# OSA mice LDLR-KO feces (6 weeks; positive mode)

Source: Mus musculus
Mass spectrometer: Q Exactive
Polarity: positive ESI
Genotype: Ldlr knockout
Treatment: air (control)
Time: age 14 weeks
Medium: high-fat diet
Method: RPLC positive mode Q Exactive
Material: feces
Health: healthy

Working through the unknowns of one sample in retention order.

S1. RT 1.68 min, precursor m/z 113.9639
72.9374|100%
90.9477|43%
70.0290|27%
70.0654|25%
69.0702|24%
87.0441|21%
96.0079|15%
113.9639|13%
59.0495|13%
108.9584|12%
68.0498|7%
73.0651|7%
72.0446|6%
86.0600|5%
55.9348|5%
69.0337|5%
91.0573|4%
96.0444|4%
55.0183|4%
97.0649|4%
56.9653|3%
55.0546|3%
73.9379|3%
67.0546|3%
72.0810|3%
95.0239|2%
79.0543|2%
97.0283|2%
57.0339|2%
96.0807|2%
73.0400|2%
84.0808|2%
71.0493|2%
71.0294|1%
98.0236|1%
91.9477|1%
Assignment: Reads as iron adduct ion (FeC2H4NO+). Estimated probability 0.97.

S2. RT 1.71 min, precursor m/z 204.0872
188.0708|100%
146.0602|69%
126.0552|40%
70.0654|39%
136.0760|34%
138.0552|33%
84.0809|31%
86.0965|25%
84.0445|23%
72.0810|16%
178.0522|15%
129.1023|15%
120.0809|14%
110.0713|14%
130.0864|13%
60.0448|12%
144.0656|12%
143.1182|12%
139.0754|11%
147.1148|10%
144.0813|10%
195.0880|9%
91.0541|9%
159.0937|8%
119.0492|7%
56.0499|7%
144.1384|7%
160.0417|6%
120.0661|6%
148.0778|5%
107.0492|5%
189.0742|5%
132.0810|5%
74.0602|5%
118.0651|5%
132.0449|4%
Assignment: The ion is C8H14NO5+.

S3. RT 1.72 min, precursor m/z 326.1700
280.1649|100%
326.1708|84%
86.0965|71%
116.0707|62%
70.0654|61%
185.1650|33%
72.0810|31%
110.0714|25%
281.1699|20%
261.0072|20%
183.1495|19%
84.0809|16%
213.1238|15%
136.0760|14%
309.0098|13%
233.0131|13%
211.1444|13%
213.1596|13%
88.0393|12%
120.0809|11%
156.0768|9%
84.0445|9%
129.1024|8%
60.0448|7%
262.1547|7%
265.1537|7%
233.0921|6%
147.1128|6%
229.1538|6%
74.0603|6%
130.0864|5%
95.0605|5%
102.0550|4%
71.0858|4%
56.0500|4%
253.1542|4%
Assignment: C15H24N3O5+; most likely C15H23N3O5 as [M+H]+. No structure assigned. Estimated probability 0.83.
Peak assignments: 326.1708: precursor; 280.1649: C14H22N3O3+ (loss of CH2O2); 265.1537: C14H21N2O3+ (loss of CH3NO2); 262.1547: C14H20N3O2+ (loss of CH2O2 + H2O); 253.1542: C13H21N2O3+ (loss of C2H3NO2); 233.0921: C12H13N2O3+ (loss of C3H11NO2); 229.1538: C11H21N2O3+ (loss of C4H3NO2); 213.1596: C11H21N2O2+; 213.1238: C10H17N2O3+; 211.1444: C11H19N2O2+; 185.1650: C10H21N2O+; 183.1495: C10H19N2O+; 156.0768: C6H10N3O2+; 147.1128: C6H15N2O2+; 136.0760: C8H10NO+; 130.0864: C6H12NO2+; 129.1024: C6H13N2O+; 120.0809: C8H10N+; 116.0707: C5H10NO2+; 110.0714: C5H8N3+; 102.0550: C4H8NO2+; 95.0605: C5H7N2+; 88.0393: C3H6NO2+; 86.0965: C5H12N+; 84.0809: C5H10N+; 84.0445: C4H6NO+; 74.0603: C3H8NO+; 72.0810: C4H10N+; 71.0858: C5H11+; 70.0654: C4H8N+; 60.0448: C2H6NO+; 56.0500: C3H6N+

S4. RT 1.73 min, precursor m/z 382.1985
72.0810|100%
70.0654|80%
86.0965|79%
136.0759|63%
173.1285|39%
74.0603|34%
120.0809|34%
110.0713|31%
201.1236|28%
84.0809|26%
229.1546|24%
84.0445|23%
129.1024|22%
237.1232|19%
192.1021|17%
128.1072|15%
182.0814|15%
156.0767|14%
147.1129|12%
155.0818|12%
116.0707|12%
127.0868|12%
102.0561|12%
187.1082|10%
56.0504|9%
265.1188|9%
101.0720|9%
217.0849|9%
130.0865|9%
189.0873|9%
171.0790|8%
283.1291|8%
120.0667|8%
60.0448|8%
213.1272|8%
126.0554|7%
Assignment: Tentatively Tyr-Thr-Val, CC(C)C(NC(=O)C(NC(=O)C(N)Cc1ccc(O)cc1)C(C)O)C(=O)O or a related isomer (C18H27N3O6, [M+H]+). A better scan would help confirm this. Estimated probability 0.51.
Peak assignments: 283.1291: C13H19N2O5+ (loss of C5H9NO); 265.1188: C13H17N2O4+; 237.1232: C12H17N2O3+; 229.1546: C11H21N2O3+; 213.1272: C15H17O+; 201.1236: C9H17N2O3+; 192.1021: C11H14NO2+; 189.0873: C7H13N2O4+; 187.1082: C8H15N2O3+; 182.0814: C9H12NO3+; 173.1285: C8H17N2O2+; 156.0767: C6H10N3O2+; 155.0818: C7H11N2O2+; 147.1129: C6H15N2O2+; 136.0759: C8H10NO+; 130.0865: C6H12NO2+; 129.1024: C6H13N2O+; 128.1072: C7H14NO+; 127.0868: C6H11N2O+; 126.0554: C6H8NO2+; 120.0809: C8H10N+; 120.0667: C4H10NO3+; 116.0707: C5H10NO2+; 110.0713: C5H8N3+; 102.0561: C4H8NO2+; 101.0720: C4H9N2O+; 86.0965: C5H12N+; 84.0809: C5H10N+; 84.0445: C4H6NO+; 74.0603: C3H8NO+; 72.0810: C4H10N+; 70.0654: C4H8N+; 60.0448: C2H6NO+; 56.0504: C3H6N+
Ranked candidates for C18H27N3O6 [M+H]+: Tyr-Thr-Val, CC(C)C(NC(=O)C(NC(=O)C(N)Cc1ccc(O)cc1)C(C)O)C(=O)O, p=33%; none of these, p=67%

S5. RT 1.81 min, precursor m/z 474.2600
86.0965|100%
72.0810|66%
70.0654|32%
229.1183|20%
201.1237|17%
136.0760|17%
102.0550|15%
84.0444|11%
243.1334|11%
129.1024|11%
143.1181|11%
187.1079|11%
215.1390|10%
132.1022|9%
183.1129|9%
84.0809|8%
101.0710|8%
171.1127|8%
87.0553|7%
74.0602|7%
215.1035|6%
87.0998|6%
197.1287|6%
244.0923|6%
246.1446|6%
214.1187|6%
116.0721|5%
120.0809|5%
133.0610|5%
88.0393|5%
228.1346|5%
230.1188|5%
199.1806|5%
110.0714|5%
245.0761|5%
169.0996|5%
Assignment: Best ion formula, uncertain: C25H36N3O6+. This spectrum alone may not be enough to confirm it. Estimated probability 0.52.
Peak assignments: 246.1446: C10H20N3O4+; 245.0761: C9H13N2O6+; 244.0923: C9H14N3O5+; 243.1334: C11H19N2O4+; 229.1183: C10H17N2O4+; 228.1346: C10H18N3O3+; 215.1390: C10H19N2O3+; 215.1035: C9H15N2O4+; 214.1187: C9H16N3O3+; 201.1237: C9H17N2O3+; 199.1806: C11H23N2O+; 197.1287: C10H17N2O2+; 187.1079: C8H15N2O3+; 183.1129: C9H15N2O2+; 171.1127: C8H15N2O2+; 143.1181: C7H15N2O+; 136.0760: C8H10NO+; 133.0610: C4H9N2O3+; 132.1022: C6H14NO2+; 129.1024: C6H13N2O+; 120.0809: C8H10N+; 110.0714: C5H8N3+; 102.0550: C4H8NO2+; 101.0710: C4H9N2O+; 88.0393: C3H6NO2+; 87.0553: C3H7N2O+; 86.0965: C5H12N+; 84.0809: C5H10N+; 84.0444: C4H6NO+; 74.0602: C3H8NO+; 72.0810: C4H10N+; 70.0654: C4H8N+
Ranked candidates for C25H35N3O6 [M+H]+: Di-dihydrocaffeoyl spermidine, O=C(CCc1ccc(O)c(O)c1)NCCCCNCCCNC(=O)CCc1ccc(O)c(O)c1, p=22%; NCCCN(CCCCNC(=O)CCc1ccc(O)c(O)c1)C(=O)CCc1ccc(O)c(O)c1, p=4%; NCCCCN(CCCNC(=O)CCc1ccc(O)c(O)c1)C(=O)CCc1ccc(O)c(O)c1, p=3%; NCCCNCCCCN(C(=O)CCc1ccc(O)c(O)c1)C(=O)CCc1ccc(O)c(O)c1, p=3%; none of these, p=68%

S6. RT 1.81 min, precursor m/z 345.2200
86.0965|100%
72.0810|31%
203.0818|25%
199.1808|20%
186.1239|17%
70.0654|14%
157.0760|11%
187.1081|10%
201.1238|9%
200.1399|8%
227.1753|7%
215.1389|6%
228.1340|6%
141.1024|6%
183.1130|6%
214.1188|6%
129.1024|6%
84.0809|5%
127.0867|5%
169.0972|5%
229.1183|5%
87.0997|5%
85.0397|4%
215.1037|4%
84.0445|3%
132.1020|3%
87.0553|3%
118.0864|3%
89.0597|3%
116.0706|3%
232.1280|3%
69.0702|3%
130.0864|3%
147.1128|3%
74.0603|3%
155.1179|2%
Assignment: By mass alone: 86.0965 C5H12N+, 84.0809 C5H10N+, 72.0810 C4H10N+, 70.0654 C4H8N+. Formula candidates: C17H33N2O3S+, score 0.18.

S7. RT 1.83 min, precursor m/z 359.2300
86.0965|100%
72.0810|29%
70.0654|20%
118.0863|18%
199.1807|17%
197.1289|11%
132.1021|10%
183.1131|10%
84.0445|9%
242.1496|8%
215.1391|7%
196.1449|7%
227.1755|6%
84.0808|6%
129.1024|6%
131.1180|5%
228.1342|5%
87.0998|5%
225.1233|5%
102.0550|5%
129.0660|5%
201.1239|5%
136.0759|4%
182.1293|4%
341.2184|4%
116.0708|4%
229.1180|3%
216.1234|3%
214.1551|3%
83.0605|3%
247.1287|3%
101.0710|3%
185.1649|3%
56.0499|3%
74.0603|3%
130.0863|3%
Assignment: Tentatively Ile-Gln-Val, CCC(C)C(N)C(=O)NC(CCC(N)=O)C(=O)NC(C(=O)O)C(C)C or a related isomer (C16H30N4O5, [M+H]+). Likely class: Carboxylic acids and derivatives. Estimated probability 0.52.
Peak assignments: 242.1496: C11H20N3O3+; 228.1342: C10H18N3O3+; 227.1755: C12H23N2O2+; 225.1233: C11H17N2O3+; 215.1391: C10H19N2O3+; 201.1239: C9H17N2O3+; 199.1807: C11H23N2O+; 197.1289: C10H17N2O2+; 196.1449: C10H18N3O+; 183.1131: C9H15N2O2+; 182.1293: C9H16N3O+; 136.0759: C8H10NO+; 132.1021: C6H14NO2+; 131.1180: C6H15N2O+; 129.1024: C6H13N2O+; 129.0660: C5H9N2O2+; 118.0863: C5H12NO2+; 102.0550: C4H8NO2+; 86.0965: C5H12N+; 84.0808: C5H10N+; 84.0445: C4H6NO+; 72.0810: C4H10N+; 70.0654: C4H8N+
Ranked candidates for C16H30N4O5 [M+H]+: Ile-Gln-Val, CCC(C)C(N)C(=O)NC(CCC(N)=O)C(=O)NC(C(=O)O)C(C)C, p=38%; Leu-Gln-Val, CC(C)CC(N)C(=O)NC(CCC(N)=O)C(=O)NC(C(=O)O)C(C)C, p=11%; none of these, p=51%

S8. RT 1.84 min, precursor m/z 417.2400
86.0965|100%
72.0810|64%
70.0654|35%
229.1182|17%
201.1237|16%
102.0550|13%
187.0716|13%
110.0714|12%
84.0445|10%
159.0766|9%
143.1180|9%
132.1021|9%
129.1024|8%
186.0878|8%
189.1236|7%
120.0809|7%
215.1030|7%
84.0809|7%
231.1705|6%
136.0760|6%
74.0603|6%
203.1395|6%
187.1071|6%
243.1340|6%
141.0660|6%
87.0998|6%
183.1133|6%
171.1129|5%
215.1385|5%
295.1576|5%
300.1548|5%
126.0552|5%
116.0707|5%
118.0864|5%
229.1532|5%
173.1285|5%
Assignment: By mass alone: 120.0809 C8H10N+, 102.0550 C4H8NO2+, 86.0965 C5H12N+, 84.0809 C5H10N+, 84.0445 C4H6NO+, 74.0603 C3H8NO+, 72.0810 C4H10N+, 70.0654 C4H8N+. Formula candidates: C23H33N2O5+, score 0.13.

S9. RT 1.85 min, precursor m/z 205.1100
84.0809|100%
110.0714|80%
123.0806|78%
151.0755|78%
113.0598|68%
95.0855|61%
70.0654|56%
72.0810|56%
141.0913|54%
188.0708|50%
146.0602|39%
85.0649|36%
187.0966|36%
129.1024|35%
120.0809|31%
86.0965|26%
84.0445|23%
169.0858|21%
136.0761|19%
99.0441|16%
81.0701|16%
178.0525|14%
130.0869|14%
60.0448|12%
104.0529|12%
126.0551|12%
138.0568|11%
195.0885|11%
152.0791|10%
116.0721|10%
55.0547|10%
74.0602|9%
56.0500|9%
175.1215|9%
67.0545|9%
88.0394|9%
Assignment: By mass alone: 120.0809 C8H10N+, 95.0855 C7H11+, 86.0965 C5H12N+, 84.0809 C5H10N+, 84.0445 C4H6NO+, 81.0701 C6H9+, 74.0602 C3H8NO+, 72.0810 C4H10N+, 70.0654 C4H8N+, 67.0545 C5H7+, 60.0448 C2H6NO+, 56.0500 C3H6N+, 55.0547 C4H7+.

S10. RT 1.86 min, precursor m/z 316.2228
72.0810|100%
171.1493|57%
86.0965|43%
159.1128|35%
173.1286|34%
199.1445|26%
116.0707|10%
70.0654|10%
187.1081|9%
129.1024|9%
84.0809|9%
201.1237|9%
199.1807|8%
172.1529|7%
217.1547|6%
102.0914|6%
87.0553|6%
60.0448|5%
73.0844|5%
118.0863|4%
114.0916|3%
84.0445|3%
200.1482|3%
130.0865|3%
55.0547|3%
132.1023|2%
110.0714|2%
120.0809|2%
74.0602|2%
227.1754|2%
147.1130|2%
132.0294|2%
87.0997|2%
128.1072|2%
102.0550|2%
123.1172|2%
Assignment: Tentatively CC(C)C(N)C(=O)NC(C(=O)NC(C(=O)O)C(C)C)C(C)C or a related isomer (C15H29N3O4, [M+H]+). Likely class: Polypeptides. Estimated probability 0.68.
Peak assignments: 217.1547: C10H21N2O3+ (loss of C5H9NO); 201.1237: C9H17N2O3+; 199.1807: C11H23N2O+; 199.1445: C10H19N2O2+; 187.1081: C8H15N2O3+; 173.1286: C8H17N2O2+; 171.1493: C9H19N2O+; 159.1128: C7H15N2O2+; 129.1024: C6H13N2O+; 118.0863: C5H12NO2+; 116.0707: C5H10NO2+; 102.0914: C5H12NO+; 87.0553: C3H7N2O+; 86.0965: C5H12N+; 84.0809: C5H10N+; 72.0810: C4H10N+; 70.0654: C4H8N+; 60.0448: C2H6NO+
Ranked candidates for C15H29N3O4 [M+H]+: CC(C)C(N)C(=O)NC(C(=O)NC(C(=O)O)C(C)C)C(C)C, p=68%; none of these, p=32%

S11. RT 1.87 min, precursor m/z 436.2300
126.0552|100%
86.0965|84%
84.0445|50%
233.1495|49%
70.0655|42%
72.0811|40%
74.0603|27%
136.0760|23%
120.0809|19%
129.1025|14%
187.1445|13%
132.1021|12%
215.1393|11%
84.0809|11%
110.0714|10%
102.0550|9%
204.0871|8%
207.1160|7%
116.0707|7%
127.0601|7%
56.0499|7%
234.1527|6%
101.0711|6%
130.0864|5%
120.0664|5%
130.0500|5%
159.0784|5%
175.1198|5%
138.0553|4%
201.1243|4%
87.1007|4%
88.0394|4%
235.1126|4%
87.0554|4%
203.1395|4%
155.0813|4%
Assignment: Best ion formula, uncertain: C18H34N3O9+. Estimated probability 0.67.
Peak assignments: 233.1495: C10H21N2O4+; 215.1393: C10H19N2O3+; 207.1160: C16H15+; 204.0871: C8H14NO5+; 201.1243: C9H17N2O3+; 187.1445: C9H19N2O2+; 138.0553: C7H8NO2+; 136.0760: C8H10NO+; 132.1021: C6H14NO2+; 130.0864: C6H12NO2+; 130.0500: C5H8NO3+; 129.1025: C6H13N2O+; 126.0552: C6H8NO2+; 120.0809: C8H10N+; 120.0664: C4H10NO3+; 116.0707: C5H10NO2+; 110.0714: C5H8N3+; 102.0550: C4H8NO2+; 101.0711: C4H9N2O+; 86.0965: C5H12N+; 84.0809: C5H10N+; 84.0445: C4H6NO+; 74.0603: C3H8NO+; 72.0811: C4H10N+; 70.0655: C4H8N+; 56.0499: C3H6N+

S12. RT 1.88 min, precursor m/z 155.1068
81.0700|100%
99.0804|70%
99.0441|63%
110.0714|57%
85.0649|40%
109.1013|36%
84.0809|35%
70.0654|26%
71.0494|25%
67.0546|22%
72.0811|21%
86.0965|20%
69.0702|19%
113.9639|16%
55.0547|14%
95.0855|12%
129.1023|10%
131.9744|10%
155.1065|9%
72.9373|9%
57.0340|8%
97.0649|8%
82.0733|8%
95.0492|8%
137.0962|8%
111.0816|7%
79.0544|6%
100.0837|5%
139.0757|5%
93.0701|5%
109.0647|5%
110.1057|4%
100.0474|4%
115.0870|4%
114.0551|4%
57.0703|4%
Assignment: Losses from the precursor: CH2O2 to 109.1013, C4H8 to 99.0441, C2H4O2 to 95.0855. By mass alone: 111.0816 C7H11O+, 109.1013 C8H13+, 95.0855 C7H11+, 93.0701 C7H9+, 86.0965 C5H12N+, 84.0809 C5H10N+, 81.0700 C6H9+, 79.0544 C6H7+, 69.0702 C5H9+, 67.0546 C5H7+, 57.0340 C3H5O+, 55.0547 C4H7+.

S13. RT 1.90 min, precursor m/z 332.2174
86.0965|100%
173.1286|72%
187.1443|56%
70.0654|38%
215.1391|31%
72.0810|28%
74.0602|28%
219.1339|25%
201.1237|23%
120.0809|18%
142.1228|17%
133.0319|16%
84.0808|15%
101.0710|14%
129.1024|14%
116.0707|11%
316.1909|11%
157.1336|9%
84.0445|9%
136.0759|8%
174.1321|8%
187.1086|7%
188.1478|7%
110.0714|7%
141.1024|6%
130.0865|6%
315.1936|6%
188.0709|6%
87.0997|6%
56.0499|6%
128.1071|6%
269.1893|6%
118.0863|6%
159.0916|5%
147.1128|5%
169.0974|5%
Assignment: C15H30N3O5+; most likely C15H29N3O5 as [M+H]+. No structure assigned. Estimated probability 0.97.
Peak assignments: 315.1936: C15H27N2O5+ (loss of NH3); 219.1339: C9H19N2O4+; 215.1391: C10H19N2O3+; 201.1237: C9H17N2O3+; 187.1443: C9H19N2O2+; 187.1086: C8H15N2O3+; 173.1286: C8H17N2O2+; 169.0974: C8H13N2O2+; 159.0916: C10H11N2+; 157.1336: C8H17N2O+; 147.1128: C6H15N2O2+; 142.1228: C8H16NO+; 141.1024: C7H13N2O+; 136.0759: C8H10NO+; 130.0865: C6H12NO2+; 129.1024: C6H13N2O+; 128.1071: C7H14NO+; 120.0809: C8H10N+; 118.0863: C5H12NO2+; 116.0707: C5H10NO2+; 110.0714: C5H8N3+; 101.0710: C4H9N2O+; 86.0965: C5H12N+; 84.0808: C5H10N+; 84.0445: C4H6NO+; 74.0602: C3H8NO+; 72.0810: C4H10N+; 70.0654: C4H8N+; 56.0499: C3H6N+
Ranked candidates for C15H29N3O5 [M+H]+: Thr-Val-Ile, CCC(C)C(NC(=O)C(NC(=O)C(N)C(C)O)C(C)C)C(=O)O, p=30%; Thr-Val-Leu, CC(C)CC(NC(=O)C(NC(=O)C(N)C(C)O)C(C)C)C(=O)O, p=11%; none of these, p=59%

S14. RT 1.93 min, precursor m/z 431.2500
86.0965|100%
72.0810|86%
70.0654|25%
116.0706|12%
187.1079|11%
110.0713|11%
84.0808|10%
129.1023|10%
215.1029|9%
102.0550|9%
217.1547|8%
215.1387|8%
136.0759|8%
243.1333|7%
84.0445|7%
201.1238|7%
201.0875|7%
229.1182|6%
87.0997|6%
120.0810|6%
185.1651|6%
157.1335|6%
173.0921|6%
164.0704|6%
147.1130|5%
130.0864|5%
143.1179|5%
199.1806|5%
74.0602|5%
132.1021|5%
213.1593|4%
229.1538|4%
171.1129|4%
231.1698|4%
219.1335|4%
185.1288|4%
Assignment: Tentatively CCC(C)C(N)C(=O)NC(C)C(=O)NC(C(=O)NC(CCC(=O)O)C(=O)O)C(C)C or a related isomer (C19H34N4O7, [M+H]+). Estimated probability 0.51.
Peak assignments: 243.1333: C11H19N2O4+; 231.1698: C11H23N2O3+; 229.1538: C11H21N2O3+; 229.1182: C10H17N2O4+; 219.1335: C9H19N2O4+; 217.1547: C10H21N2O3+; 215.1387: C10H19N2O3+; 215.1029: C9H15N2O4+; 213.1593: C11H21N2O2+; 201.1238: C9H17N2O3+; 201.0875: C8H13N2O4+; 199.1806: C11H23N2O+; 187.1079: C8H15N2O3+; 185.1651: C10H21N2O+; 173.0921: C7H13N2O3+; 171.1129: C8H15N2O2+; 164.0704: C9H10NO2+; 157.1335: C8H17N2O+; 147.1130: C6H15N2O2+; 143.1179: C7H15N2O+; 136.0759: C8H10NO+; 132.1021: C6H14NO2+; 130.0864: C6H12NO2+; 129.1023: C6H13N2O+; 120.0810: C8H10N+; 116.0706: C5H10NO2+; 110.0713: C5H8N3+; 102.0550: C4H8NO2+; 86.0965: C5H12N+; 84.0808: C5H10N+; 84.0445: C4H6NO+; 74.0602: C3H8NO+; 72.0810: C4H10N+; 70.0654: C4H8N+

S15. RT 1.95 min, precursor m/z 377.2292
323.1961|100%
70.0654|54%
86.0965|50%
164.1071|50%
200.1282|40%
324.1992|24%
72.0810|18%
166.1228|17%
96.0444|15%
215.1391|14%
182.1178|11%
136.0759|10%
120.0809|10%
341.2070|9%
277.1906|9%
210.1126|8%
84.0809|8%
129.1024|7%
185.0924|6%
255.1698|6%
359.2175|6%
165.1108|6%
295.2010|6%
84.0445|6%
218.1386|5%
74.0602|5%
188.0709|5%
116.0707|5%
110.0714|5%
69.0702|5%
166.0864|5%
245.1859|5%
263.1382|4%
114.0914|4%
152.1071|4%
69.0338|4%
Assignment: C17H33N2O7+; most likely C17H32N2O7 as [M+H]+. No structure assigned. Estimated probability 0.89.
Peak assignments: 359.2175: C17H31N2O6+ (loss of H2O); 341.2070: C17H29N2O5+ (loss of 2 H2O); 323.1961: C17H27N2O4+ (loss of 3 H2O); 295.2010: C16H27N2O3+ (loss of CH6O4); 277.1906: C16H25N2O2+; 263.1382: C14H19N2O3+; 255.1698: C13H23N2O3+; 245.1859: C12H25N2O3+; 218.1386: C10H20NO4+; 215.1391: C10H19N2O3+; 200.1282: C10H18NO3+; 188.0709: C11H10NO2+; 185.0924: C8H13N2O3+; 182.1178: C10H16NO2+; 166.1228: C10H16NO+; 166.0864: C9H12NO2+; 164.1071: C10H14NO+; 152.1071: C9H14NO+; 136.0759: C8H10NO+; 129.1024: C6H13N2O+; 120.0809: C8H10N+; 116.0707: C5H10NO2+; 114.0914: C6H12NO+; 96.0444: C5H6NO+; 86.0965: C5H12N+; 84.0809: C5H10N+; 84.0445: C4H6NO+; 74.0602: C3H8NO+; 72.0810: C4H10N+; 70.0654: C4H8N+; 69.0702: C5H9+; 69.0338: C4H5O+
